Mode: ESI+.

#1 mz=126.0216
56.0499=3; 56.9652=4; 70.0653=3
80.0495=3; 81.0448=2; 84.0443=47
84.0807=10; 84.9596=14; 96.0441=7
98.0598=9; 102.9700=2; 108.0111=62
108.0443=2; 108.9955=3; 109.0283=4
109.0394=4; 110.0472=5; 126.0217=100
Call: [M+H]+ of C2H7NO3S: Taurine, NCCS(=O)(=O)O. Retention time: 18 s.

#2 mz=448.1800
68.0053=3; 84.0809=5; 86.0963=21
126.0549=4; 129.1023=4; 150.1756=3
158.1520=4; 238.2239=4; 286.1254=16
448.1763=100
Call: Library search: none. No formula scored well. Small ions: 129.1023 C6H13N2O+, 126.0549 C6H8NO2+, 86.0963 C5H12N+, 84.0809 C5H10N+. Retention time: 38 s.

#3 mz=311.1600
54.8946=3; 70.0653=26 "C4H8N+"; 84.0807=31 "C5H10N+"
86.0964=6 "C5H12N+"; 116.0705=5 "C5H10NO2+ (loss of C10H13NO3)"; 116.9513=3
130.0861=7 "C6H12NO2+ (loss of C9H11NO3)"; 140.0704=9 "C7H10NO2+ (loss of C8H13NO3)"; 169.1337=15 "C9H17N2O+ (loss of C6H6O4)"
197.1275=5 "C10H17N2O2+ (loss of C5H6O3)"; 199.0699=5 "C8H11N2O4+ (loss of C7H12O)"; 269.1479=6 "C13H21N2O4+ (loss of C2H2O)"
311.1581=100 "precursor"
Call: Best ion formula, uncertain: C15H23N2O5+. Retention time: 52 s.

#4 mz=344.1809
70.0653=100 "C4H8N+"; 86.0962=33 "C5H12N+"; 88.0392=10 "C3H6NO2+"
110.0711=9 "C5H8N3+"; 125.0708=13 "C6H9N2O+"; 130.0652=16 "C9H8N+"
132.1012=5 "C6H14NO2+"; 155.0812=19 "C7H11N2O2+ (loss of C8H15NO4)"; 156.0764=8 "C6H10N3O2+ (loss of C9H16O4)"
185.0915=51 "C8H13N2O3+ (loss of C7H13NO3)"; 196.0598=5 "C9H10NO4+ (loss of C6H16N2O2)"; 213.0867=20 "C9H13N2O4+ (loss of C6H13NO2)"
229.1542=47 "C11H21N2O3+ (loss of C4H5NO3)"; 284.1378=29; 285.1410=12
309.1439=12 "C15H21N2O5+ (loss of H2O + NH3)"; 326.1648=14; 344.1837=20 "precursor"
Call: [M+H]+ of C15H25N3O6; a weak lead is Asp-Pro-Ile, CCC(C)C(NC(=O)C1CCCN1C(=O)C(N)CC(=O)O)C(=O)O or something close to it. Retention time: 70 s.
Structure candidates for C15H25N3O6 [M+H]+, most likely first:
  Asp-Pro-Ile, CCC(C)C(NC(=O)C1CCCN1C(=O)C(N)CC(=O)O)C(=O)O (24%)
  Asp-Pro-Leu, CC(C)CC(NC(=O)C1CCCN1C(=O)C(N)CC(=O)O)C(=O)O (16%)
  something else (60%)

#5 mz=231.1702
56.9759=5; 72.0809=100 "C4H10N+ (loss of C7H13NO3)"; 84.9596=10
86.0960=11 "C5H12N+ (loss of C6H11NO3)"; 108.9478=6; 118.0496=10 "C4H8NO3+ (loss of C7H15N)"
122.9507=6; 132.1016=39 "C6H14NO2+ (loss of C5H9NO)"; 158.0963=12
185.0724=6; 192.9104=10; 197.0907=6
214.0861=7
Call: Ion C11H23N2O3+, likely [M+H]+ of C11H22N2O3; structure open. Class: Carboxylic acids and derivatives. This scan alone may not settle the call. Retention time: 119 s.
Structure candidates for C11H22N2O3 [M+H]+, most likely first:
  Valylleucine, CC(C)CC(NC(=O)C(N)C(C)C)C(=O)O (16%)
  ValylIsoleucine, CCC(C)C(NC(=O)C(N)C(C)C)C(=O)O (5%)
  something else (79%)

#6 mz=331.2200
56.0498=4 "C3H6N+"; 60.0446=3; 70.0655=16 "C4H8N+"
72.0812=5 "C4H10N+"; 83.1105=4; 84.0807=38 "C5H10N+"
86.0964=28 "C5H12N+"; 130.0872=7; 166.1595=14 "C11H20N+ (loss of C5H11NO5)"
173.1290=26 "C8H17N2O2+ (loss of C8H14O3)"; 190.0503=5; 194.2294=4
195.9022=4; 201.1234=7 "C9H17N2O3+ (loss of C7H14O2)"; 229.1922=5
268.0959=21; 271.2007=100 "C14H27N2O3+ (loss of C2H4O2)"; 331.2224=50 "precursor"
Call: Best ion formula, uncertain: C16H31N2O5+. Class: Carboxylic acids and derivatives. Retention time: 158 s.

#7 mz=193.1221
58.0655=27; 67.0544=7 "C5H7+ (loss of C7H10O2)"; 91.0541=21 "C7H7+ (loss of C5H10O2)"
105.0698=17 "C8H9+ (loss of C4H8O2)"; 107.0489=8 "C7H7O+ (loss of C5H10O)"; 119.0854=20 "C9H11+ (loss of C3H6O2)"
123.0440=6 "C7H7O2+ (loss of C5H10)"; 123.0804=6 "C8H11O+ (loss of C4H6O)"; 129.0696=7 "C10H9+ (loss of C2H8O2)"
131.0855=6 "C10H11+ (loss of C2H6O2)"; 133.0648=6 "C9H9O+ (loss of C3H8O)"; 133.1010=62 "C10H13+ (loss of C2H4O2)"
135.0437=100 "C8H7O2+ (loss of C4H10)"; 147.0801=16 "C10H11O+ (loss of C2H6O)"; 147.1166=19 "C11H15+ (loss of CH2O2)"
151.0387=40; 175.1113=9 "C12H15O+ (loss of H2O)"; 193.1221=25 "precursor"
Call: Best ion formula, uncertain: C12H17O2+. This scan alone may not settle the call. Retention time: 158 s.
Structure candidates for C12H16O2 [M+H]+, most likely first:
  CC(=O)OC1CC2CC1C1CC=CC21 (17%)
  C=C(C)C1C=CC2(C)OC(=O)CC2C1 (5%)
  something else (78%)

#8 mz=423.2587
70.0653=10 "C4H8N+"; 72.0808=10 "C4H10N+"; 84.0808=27 "C5H10N+"
86.0964=29 "C5H12N+"; 110.0711=5 "C5H8N3+"; 116.0700=5 "C5H10NO2+"
120.0806=13 "C8H10N+"; 129.1017=12 "C6H13N2O+"; 130.0862=7 "C6H12NO2+"
147.1120=7 "C6H15N2O2+"; 166.1513=5; 204.1350=6 "C11H19NNaO+"
225.1199=22; 226.9778=7; 310.1759=6
322.8145=5; 324.1880=61 "C14H27N3NaO4+ (loss of C5H9NO)"; 423.2571=100 "precursor"
Call: Best ion formula, uncertain: C19H36N4NaO5+. Retention time: 162 s.

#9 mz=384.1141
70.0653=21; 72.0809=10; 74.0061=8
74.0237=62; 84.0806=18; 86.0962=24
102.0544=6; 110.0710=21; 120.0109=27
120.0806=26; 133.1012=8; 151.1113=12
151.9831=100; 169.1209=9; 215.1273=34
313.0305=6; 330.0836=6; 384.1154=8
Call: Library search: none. No formula scored well. Small ions: 151.1113 C10H15O+, 133.1012 C10H13+, 120.0806 C8H10N+, 110.0710 C5H8N3+, 102.0544 C4H8NO2+, 86.0962 C5H12N+, 84.0806 C5H10N+, 74.0237 C2H4NO2+, 72.0809 C4H10N+, 70.0653 C4H8N+. Retention time: 167 s.

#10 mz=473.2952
70.0652=27 "C4H8N+"; 72.0809=38 "C4H10N+"; 79.0468=4
84.0443=6 "C4H6NO+"; 84.0807=12 "C5H10N+"; 86.0963=100 "C5H12N+"
105.8836=5; 120.0805=12 "C8H10N+"; 148.9026=6
183.1127=5 "C9H15N2O2+"; 185.1643=25 "C10H21N2O+"; 197.1271=19 "C10H17N2O2+"
199.1797=6 "C11H23N2O+"; 201.1233=7 "C9H17N2O3+"; 242.1504=6 "C11H20N3O3+"
243.1335=24 "C11H19N2O4+"; 248.2279=6; 352.7420=8
Call: Best ion formula, uncertain: C22H41N4O7+. Retention time: 179 s.

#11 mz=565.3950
70.0654=14 "C4H8N+"; 84.0807=2 "C5H10N+"; 86.0963=4 "C5H12N+"
112.0867=10 "C5H10N3+"; 114.1026=3 "C5H12N3+"; 116.0705=4 "C5H10NO2+"
120.0810=2 "C8H10N+"; 158.0926=20 "C6H12N3O2+"; 159.1171=2 "C12H15+"
175.1186=18 "C6H15N4O2+"; 362.7834=2; 565.3958=100 "precursor"
Call: [M+H]+ of C30H52N4O6; a weak lead is Arg-CA, CC(CCC(=O)NC(CCCNC(=N)N)C(=O)O)C1CCC2C3C(O)CC4CC(O)CCC4(C)C3CC(O)C12C or something close to it. Class: Steroids and steroid derivatives. Retention time: 220 s.

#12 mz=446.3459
76.0395=11 "C2H6NO2+"; 81.0700=7 "C6H9+"; 86.0963=100 "C5H12N+"
89.9283=6; 95.0850=27 "C7H11+"; 102.9372=7
107.0850=8 "C8H11+"; 109.1002=7 "C8H13+"; 119.0851=9 "C9H11+"
121.1021=6; 131.0851=7 "C10H11+"; 132.1013=66 "C6H14NO2+"
136.0617=10; 141.9148=6; 159.1170=8 "C12H15+"
202.0068=7; 271.2056=7
Call: Ion C24H48NO6+, likely [M+H]+ of C24H47NO6; structure open. Retention time: 261 s.
Structure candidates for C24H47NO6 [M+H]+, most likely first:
  CC(C)CC(NC(=O)CCCCCCCC(O)C(O)CCCCCCCCO)C(=O)O (in silico) (11%)
  CCC(C)C(NC(=O)CCCCCCCC(O)C(O)CCCCCCCCO)C(=O)O (in silico) (8%)
  something else (81%)

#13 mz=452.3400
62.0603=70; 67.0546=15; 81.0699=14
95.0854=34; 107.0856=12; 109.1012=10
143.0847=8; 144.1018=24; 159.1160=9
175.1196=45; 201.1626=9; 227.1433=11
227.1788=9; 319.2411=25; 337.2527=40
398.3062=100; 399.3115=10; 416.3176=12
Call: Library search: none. Tentative formulas, best first: C23H50NO5S+, score 0.13. Small ions: 159.1160 C12H15+, 144.1018 C7H14NO2+, 143.0847 C11H11+, 109.1012 C8H13+, 107.0856 C8H11+, 95.0854 C7H11+, 81.0699 C6H9+, 67.0546 C5H7+, 62.0603 C2H8NO+. Retention time: 266 s.

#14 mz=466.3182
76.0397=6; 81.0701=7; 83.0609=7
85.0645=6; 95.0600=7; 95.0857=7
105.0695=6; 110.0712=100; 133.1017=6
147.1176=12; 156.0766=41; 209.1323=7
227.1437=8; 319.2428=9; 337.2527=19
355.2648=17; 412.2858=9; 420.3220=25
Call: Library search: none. No formula scored well. Small ions: 156.0766 C6H10N3O2+, 133.1017 C10H13+, 110.0712 C5H8N3+, 105.0695 C8H9+, 95.0857 C7H11+, 95.0600 C5H7N2+, 85.0645 C5H9O+, 83.0609 C4H7N2+, 81.0701 C6H9+, 76.0397 C2H6NO2+. Retention time: 269 s.

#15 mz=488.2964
413.2649=11 "C24H38NaO4+ (loss of C2H5NO2)"; 414.2692=1; 447.2399=2
452.2768=1; 465.2490=2; 470.2863=9 "C26H41NNaO5+ (loss of H2O)"
488.2967=100 "precursor"
Call: Likely glycocholic acid, CC(CCC(=O)NCC(=O)O)C1CCC2C3C(O)CC4CC(O)CCC4(C)C3CC(O)C12C or a close isomer (C26H43NO6, [M+Na]+). Class: Steroids and steroid derivatives. Retention time: 271 s.
Structure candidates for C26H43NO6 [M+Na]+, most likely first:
  glycocholic acid, CC(CCC(=O)NCC(=O)O)C1CCC2C3C(O)CC4CC(O)CCC4(C)C3CC(O)C12C (38%)
  CC(CCC(=O)NCC(=O)O)C1CCC2C3CC(O)C4CC(O)CCC4(C)C3CC(O)C12C (11%)
  CC(CCC(=O)NCC(=O)O)C1CCC2C3(O)CCC4CC(O)CCC4(C)C3CC(O)C12C (5%)
  something else (46%)

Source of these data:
Sample origin: Mus musculus
Acquired on: Q Exactive
Preparation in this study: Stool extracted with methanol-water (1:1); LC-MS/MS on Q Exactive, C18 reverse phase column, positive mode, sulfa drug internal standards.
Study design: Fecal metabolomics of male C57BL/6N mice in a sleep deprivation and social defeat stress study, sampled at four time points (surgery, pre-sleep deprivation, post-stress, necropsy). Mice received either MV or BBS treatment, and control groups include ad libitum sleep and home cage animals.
Run details: latitude and longitude as deposited: 42.06 N, 87.67 W; strain: C57BL/6N; time: necropsy; treatment: MV; method: C18 reverse phase, positive mode, Q Exactive; sleep: ad libitum; material: stool; extract: methanol-water (1:1)
Data set: ONR Primary - Stool
